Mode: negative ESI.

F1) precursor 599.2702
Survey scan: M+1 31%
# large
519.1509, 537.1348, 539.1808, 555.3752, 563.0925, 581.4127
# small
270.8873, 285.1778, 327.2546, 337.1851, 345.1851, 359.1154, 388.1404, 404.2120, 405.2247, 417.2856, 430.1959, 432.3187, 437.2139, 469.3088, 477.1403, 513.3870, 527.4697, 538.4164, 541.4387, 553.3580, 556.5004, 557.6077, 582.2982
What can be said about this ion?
Best ion formula, uncertain: C29H43O13-. Some main peaks are unassigned, so the spectrum may be mixed. Eluted at 3533 s. Energy setting: 35.

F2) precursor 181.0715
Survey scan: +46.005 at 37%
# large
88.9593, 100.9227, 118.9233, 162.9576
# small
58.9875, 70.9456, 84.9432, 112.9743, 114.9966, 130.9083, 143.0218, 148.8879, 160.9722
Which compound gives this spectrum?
Best ion formula, uncertain: C6H13O6-. Some main peaks are unassigned, so the spectrum may be mixed. Eluted at 3536 s. Energy setting: 35.

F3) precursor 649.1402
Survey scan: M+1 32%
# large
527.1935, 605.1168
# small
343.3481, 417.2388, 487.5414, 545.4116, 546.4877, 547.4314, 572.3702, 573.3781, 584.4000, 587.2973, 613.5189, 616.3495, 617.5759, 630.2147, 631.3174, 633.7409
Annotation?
Tentative formulas, best first: C29H29O17- (17% of fragment height). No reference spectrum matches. Eluted at 3542 s. Energy setting: 35.

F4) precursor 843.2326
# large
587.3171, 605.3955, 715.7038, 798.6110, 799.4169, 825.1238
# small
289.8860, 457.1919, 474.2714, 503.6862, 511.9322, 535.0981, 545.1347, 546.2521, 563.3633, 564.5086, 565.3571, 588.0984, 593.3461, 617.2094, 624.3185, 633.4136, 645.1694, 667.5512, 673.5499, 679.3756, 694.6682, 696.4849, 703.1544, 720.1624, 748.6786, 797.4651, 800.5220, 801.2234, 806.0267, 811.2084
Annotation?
No confident formula. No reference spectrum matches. The spectrum may be mixed. Eluted at 3567 s. Energy setting: 35.

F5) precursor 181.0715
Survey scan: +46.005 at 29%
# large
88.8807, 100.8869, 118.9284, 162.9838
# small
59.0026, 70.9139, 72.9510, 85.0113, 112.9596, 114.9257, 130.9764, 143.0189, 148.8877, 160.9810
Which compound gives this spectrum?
Best ion formula, uncertain: C6H13O6-. A better scan would help confirm this. Some main peaks are unassigned, so the spectrum may be mixed. Eluted at 3571 s. Energy setting: 35.

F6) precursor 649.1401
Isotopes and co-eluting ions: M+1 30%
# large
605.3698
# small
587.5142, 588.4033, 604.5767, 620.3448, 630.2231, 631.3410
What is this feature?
Best ion formula, uncertain: C29H29O17-. A better scan would help confirm this. Some main peaks are unassigned, so the spectrum may be mixed. Eluted at 3578 s. Energy setting: 35.

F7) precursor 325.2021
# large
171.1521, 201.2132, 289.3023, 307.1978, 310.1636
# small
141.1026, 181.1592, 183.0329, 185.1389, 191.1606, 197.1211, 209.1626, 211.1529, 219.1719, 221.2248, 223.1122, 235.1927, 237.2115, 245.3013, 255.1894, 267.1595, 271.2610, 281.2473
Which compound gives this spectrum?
Peaks explained: 223.1122 C16H15O-, 181.1592 C12H21O-. Best ion formula, uncertain: C18H29O5-. Some main peaks are unassigned, so the spectrum may be mixed. Eluted at 3582 s. Energy setting: 35.

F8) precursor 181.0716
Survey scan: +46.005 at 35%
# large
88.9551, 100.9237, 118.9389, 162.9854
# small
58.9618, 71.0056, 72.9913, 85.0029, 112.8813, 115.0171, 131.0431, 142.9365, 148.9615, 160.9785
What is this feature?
Best ion formula, uncertain: C6H13O6-. A better scan would help confirm this. Some main peaks are unassigned, so the spectrum may be mixed. Eluted at 3606 s. Energy setting: 35.

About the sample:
Listed for the study as a whole: Petroselinum crispum, blank sample
MS platform: LTQ-FT (Thermo Fisher Scientific)
Run details: cultivar: Paramount; treatment: cultivation shelf grown; tissue: shoot; organism: Petroselinum crispum
Title: LC-MS analysis of parsley
